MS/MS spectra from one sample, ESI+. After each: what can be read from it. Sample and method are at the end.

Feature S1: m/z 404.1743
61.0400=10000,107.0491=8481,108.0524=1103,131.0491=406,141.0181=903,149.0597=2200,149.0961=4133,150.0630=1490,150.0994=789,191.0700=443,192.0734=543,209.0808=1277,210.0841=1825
By mass alone: 149.0961 C10H13O+, 107.0491 C7H7O+. RT = 2.1 min

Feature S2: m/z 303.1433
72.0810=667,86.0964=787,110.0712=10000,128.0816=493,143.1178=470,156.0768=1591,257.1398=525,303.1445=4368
Tentative composition C14H23O7+. This spectrum alone may not be enough to confirm it. RT = 2.7 min

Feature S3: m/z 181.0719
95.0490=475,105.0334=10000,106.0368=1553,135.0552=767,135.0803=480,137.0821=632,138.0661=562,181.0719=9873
Ion formula C7H9N4O2+; adduct and structure open. RT = 2.3 min

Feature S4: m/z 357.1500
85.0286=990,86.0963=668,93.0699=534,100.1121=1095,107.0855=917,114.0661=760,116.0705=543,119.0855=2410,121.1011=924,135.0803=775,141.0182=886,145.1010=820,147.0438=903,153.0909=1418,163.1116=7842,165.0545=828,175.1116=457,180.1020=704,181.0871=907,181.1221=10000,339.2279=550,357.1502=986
By mass alone: 145.1010 C11H13+, 135.0803 C9H11O+, 121.1011 C9H13+, 119.0855 C9H11+, 116.0705 C5H10NO2+, 114.0661 C4H8N3O+, 107.0855 C8H11+, 100.1121 C6H14N+, 93.0699 C7H9+, 86.0963 C5H12N+, 85.0286 C4H5O2+. Candidate ion formulas, none certain: C12H25N2O10+ 0.47. RT = 2.6 min

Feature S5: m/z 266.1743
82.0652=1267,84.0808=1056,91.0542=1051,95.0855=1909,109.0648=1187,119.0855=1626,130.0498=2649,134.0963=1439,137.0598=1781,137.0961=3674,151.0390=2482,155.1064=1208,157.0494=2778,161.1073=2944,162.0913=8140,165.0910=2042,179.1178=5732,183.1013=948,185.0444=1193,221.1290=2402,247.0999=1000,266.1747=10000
By mass alone: 137.0961 C9H13O+, 134.0963 C9H12N+, 130.0498 C5H8NO3+, 119.0855 C9H11+, 109.0648 C7H9O+, 95.0855 C7H11+, 91.0542 C7H7+, 84.0808 C5H10N+, 82.0652 C5H8N+. RT = 2.6 min

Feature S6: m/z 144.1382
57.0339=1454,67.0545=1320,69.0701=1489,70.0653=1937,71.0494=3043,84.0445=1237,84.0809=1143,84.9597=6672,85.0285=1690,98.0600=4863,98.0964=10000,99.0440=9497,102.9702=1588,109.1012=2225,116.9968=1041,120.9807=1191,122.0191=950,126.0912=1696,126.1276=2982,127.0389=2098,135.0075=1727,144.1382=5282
C8H18NO+; most likely C8H17NO as [M+H]+. No structure assigned. RT = 2.0 min

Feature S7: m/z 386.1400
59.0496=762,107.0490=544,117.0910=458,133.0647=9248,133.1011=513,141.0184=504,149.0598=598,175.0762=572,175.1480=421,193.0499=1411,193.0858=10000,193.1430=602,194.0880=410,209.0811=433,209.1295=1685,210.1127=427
By mass alone: 141.0184 C6H5O4+, 133.1011 C10H13+, 59.0496 C3H7O+. RT = 1.9 min

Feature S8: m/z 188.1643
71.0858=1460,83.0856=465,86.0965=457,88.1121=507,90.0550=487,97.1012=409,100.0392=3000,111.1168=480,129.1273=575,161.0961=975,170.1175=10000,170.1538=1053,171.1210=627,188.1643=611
C10H22NO2+; most likely C10H21NO2 as [M+H]+. No structure assigned. Some main peaks are unassigned, so the spectrum may be mixed. RT = 2.7 min

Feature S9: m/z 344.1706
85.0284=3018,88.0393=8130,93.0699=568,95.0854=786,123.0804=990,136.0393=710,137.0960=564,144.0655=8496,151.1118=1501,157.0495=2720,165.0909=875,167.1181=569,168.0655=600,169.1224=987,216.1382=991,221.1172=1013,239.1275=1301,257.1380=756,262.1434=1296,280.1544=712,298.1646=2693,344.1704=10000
C16H26NO7+; most likely C16H25NO7 as [M+H]+. No structure assigned. Class: Carboxylic acids and derivatives. RT = 2.7 min.
Peak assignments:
344.1704 = C16H26NO7+ (precursor)
298.1646 = C15H24NO5+ (loss of CH2O2)
280.1544 = C15H22NO4+ (loss of CH2O2 + H2O)
262.1434 = C15H20NO3+ (loss of CH6O4)
257.1380 = C13H21O5+ (loss of C3H5NO2)
239.1275 = C13H19O4+
221.1172 = C13H17O3+
216.1382 = C14H18NO+
169.1224 = C10H17O2+
168.0655 = C8H10NO3+
165.0909 = C10H13O2+
157.0495 = C7H9O4+
151.1118 = C10H15O+
144.0655 = C6H10NO3+
137.0960 = C9H13O+
136.0393 = C7H6NO2+
123.0804 = C8H11O+
95.0854 = C7H11+
93.0699 = C7H9+
88.0393 = C3H6NO2+
85.0284 = C4H5O2+

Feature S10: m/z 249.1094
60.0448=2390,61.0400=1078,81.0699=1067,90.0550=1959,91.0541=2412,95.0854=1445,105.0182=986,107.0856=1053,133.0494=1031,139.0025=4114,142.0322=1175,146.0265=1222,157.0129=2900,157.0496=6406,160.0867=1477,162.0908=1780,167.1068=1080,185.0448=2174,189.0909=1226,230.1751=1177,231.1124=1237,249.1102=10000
Tentative composition C12H18NaO4+. RT = 2.5 min

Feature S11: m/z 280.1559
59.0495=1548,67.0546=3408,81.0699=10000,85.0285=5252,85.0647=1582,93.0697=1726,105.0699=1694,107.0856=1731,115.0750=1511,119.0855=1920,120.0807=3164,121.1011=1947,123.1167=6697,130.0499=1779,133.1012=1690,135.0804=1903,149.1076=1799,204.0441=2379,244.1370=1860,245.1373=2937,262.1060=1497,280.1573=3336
By mass alone: 149.1076 C9H13N2+, 135.0804 C9H11O+, 133.1012 C10H13+, 130.0499 C5H8NO3+, 123.1167 C9H15+, 121.1011 C9H13+, 120.0807 C8H10N+, 119.0855 C9H11+, 107.0856 C8H11+, 105.0699 C8H9+, 93.0697 C7H9+, 85.0285 C4H5O2+, 81.0699 C6H9+, 67.0546 C5H7+, 59.0495 C3H7O+. Commonly read as 120.0807 (phenylalanine immonium), though other structures fit. RT = 2.8 min

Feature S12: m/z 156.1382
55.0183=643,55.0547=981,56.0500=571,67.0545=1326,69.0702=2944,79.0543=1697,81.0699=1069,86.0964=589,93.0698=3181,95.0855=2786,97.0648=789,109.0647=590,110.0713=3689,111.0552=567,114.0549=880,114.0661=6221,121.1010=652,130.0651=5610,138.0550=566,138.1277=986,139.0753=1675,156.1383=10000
Tentative composition C9H18NO+. RT = 1.9 min

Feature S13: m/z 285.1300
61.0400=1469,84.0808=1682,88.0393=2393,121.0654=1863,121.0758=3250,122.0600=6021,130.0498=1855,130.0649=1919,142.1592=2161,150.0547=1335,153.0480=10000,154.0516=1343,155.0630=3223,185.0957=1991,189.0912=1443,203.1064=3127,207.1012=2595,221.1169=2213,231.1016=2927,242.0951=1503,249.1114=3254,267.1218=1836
By mass alone: 130.0649 C9H8N+, 121.0758 C7H9N2+, 121.0654 C8H9O+, 88.0393 C3H6NO2+, 84.0808 C5H10N+. Commonly read as 130.0649 (indole methylene), 84.0808 (lysine or pipecolate immonium), though other structures fit. RT = 2.3 min

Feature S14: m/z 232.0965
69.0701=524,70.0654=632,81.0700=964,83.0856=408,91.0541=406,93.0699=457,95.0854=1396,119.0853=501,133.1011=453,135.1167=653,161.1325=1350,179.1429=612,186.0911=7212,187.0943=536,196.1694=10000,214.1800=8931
Tentative composition C13H14NO3+. Some main peaks are unassigned, so the spectrum may be mixed. RT = 2.8 min

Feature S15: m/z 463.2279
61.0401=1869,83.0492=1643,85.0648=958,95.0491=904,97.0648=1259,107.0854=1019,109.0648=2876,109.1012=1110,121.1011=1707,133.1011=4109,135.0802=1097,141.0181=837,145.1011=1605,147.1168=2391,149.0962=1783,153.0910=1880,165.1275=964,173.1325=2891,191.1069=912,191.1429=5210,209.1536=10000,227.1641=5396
Candidate ion formulas, none certain: C20H35N2O10+ 0.51. Assuming C20H35N2O10+: main product ions: 227.1641 C13H23O3+, 209.1536 C13H21O2+, 191.1429 C13H19O+, 191.1069 C12H15O2+, 173.1325 C13H17+, 165.1275 C11H17O+, 153.0910 C9H13O2+, 149.0962 C10H13O+, 147.1168 C11H15+, 145.1011 C11H13+, 141.0181 C6H5O4+, 135.0802 C9H11O+, 133.1011 C10H13+, 121.1011 C9H13+, 109.1012 C8H13+, 109.0648 C7H9O+, 107.0854 C8H11+, 97.0648 C6H9O+, 95.0491 C6H7O+, 85.0648 C5H9O+, 83.0492 C5H7O+. RT = 2.5 min

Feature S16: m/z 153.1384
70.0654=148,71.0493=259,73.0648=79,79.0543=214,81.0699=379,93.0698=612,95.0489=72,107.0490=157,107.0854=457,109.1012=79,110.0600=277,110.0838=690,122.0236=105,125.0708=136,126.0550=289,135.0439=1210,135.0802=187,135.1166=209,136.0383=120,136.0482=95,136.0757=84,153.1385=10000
Tentative composition C9H17N2+. RT = 1.8 min

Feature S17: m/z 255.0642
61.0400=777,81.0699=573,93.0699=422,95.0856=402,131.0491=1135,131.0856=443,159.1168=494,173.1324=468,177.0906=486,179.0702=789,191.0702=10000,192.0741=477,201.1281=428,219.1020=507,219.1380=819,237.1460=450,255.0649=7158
Candidate ion formulas, none certain: C10H12ClN4O2+ 0.75; C15H11O4+ 0.15. Top candidate: [M+H]+ of C10H11ClN4O2. Assuming C10H12ClN4O2+: fragments: 95.0856 C7H11+, 93.0699 C7H9+, 81.0699 C6H9+. RT = 2.7 min

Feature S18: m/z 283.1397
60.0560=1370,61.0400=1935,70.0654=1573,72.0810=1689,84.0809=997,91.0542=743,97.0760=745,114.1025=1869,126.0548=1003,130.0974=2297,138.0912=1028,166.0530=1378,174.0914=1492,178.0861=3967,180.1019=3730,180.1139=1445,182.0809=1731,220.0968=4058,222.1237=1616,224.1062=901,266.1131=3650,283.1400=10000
C12H19N4O4+; most likely C12H18N4O4 as [M+H]+. No structure assigned. RT = 2.0 min.
Peak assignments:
283.1400 = C12H19N4O4+ (precursor)
266.1131 = C12H16N3O4+ (loss of NH3)
222.1237 = C11H16N3O2+ (loss of CH3NO2)
182.0809 = C9H12NO3+
180.1139 = C9H14N3O+
180.1019 = C10H14NO2+
178.0861 = C10H12NO2+
174.0914 = C11H12NO+
166.0530 = C11H6N2+•
138.0912 = C8H12NO+
130.0974 = C5H12N3O+
126.0548 = C6H8NO2+
114.1025 = C5H12N3+
97.0760 = C5H9N2+
91.0542 = C7H7+
84.0809 = C5H10N+
72.0810 = C4H10N+
70.0654 = C4H8N+

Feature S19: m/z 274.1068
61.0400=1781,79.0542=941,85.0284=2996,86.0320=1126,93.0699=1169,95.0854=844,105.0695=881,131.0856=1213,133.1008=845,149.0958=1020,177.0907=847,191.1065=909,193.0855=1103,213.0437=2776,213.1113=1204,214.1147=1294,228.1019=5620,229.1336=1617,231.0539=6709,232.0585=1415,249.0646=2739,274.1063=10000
Losses from the precursor: CH2O2 to 228.1019. By mass alone: 133.1008 C10H13+, 131.0856 C10H11+, 105.0695 C8H9+, 95.0854 C7H11+, 93.0699 C7H9+, 85.0284 C4H5O2+, 79.0542 C6H7+. RT = 2.6 min

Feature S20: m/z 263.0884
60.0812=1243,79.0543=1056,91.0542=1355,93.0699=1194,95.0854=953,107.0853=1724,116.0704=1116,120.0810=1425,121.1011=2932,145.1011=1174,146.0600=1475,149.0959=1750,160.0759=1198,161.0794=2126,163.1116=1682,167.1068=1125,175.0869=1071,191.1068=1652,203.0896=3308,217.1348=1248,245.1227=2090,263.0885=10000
By mass alone: 121.1011 C9H13+, 116.0704 C5H10NO2+, 107.0853 C8H11+, 95.0854 C7H11+, 93.0699 C7H9+, 91.0542 C7H7+, 79.0543 C6H7+, 60.0812 C3H10N+. Commonly read as 91.0542 (benzyl or tropylium), though other structures fit. RT = 2.5 min

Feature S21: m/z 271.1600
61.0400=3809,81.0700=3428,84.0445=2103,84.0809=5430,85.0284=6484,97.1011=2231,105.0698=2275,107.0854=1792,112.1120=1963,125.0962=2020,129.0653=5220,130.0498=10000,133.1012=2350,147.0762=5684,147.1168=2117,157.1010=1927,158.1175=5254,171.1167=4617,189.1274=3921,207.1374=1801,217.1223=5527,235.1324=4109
By mass alone: 112.1120 C7H14N+, 84.0809 C5H10N+, 84.0445 C4H6NO+. Commonly read as 84.0809 (lysine or pipecolate immonium), 84.0445 (glutamate or glutamine fragment), though other structures fit. RT = 3.0 min

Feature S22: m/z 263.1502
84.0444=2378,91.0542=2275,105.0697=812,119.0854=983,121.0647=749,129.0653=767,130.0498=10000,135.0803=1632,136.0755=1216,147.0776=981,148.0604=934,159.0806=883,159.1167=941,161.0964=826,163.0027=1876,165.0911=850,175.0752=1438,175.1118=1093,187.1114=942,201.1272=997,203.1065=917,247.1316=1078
Ion formula C12H23O6+; adduct and structure open. This ion alone may not settle the call. Some main peaks are unassigned, so the spectrum may be mixed. RT = 2.4 min

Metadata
Species: Homo sapiens
Instrument: Q Exactive
Preparation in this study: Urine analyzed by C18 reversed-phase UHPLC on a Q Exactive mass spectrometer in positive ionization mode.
Sample: clinical group: healthy; material: urine; method: C18 RP-UHPLC positive mode, Q Exactive
Dataset: SEED Grants - - Urine
Keywords: GNPS, Urine, SEED Grants, Metabolomics
Accession: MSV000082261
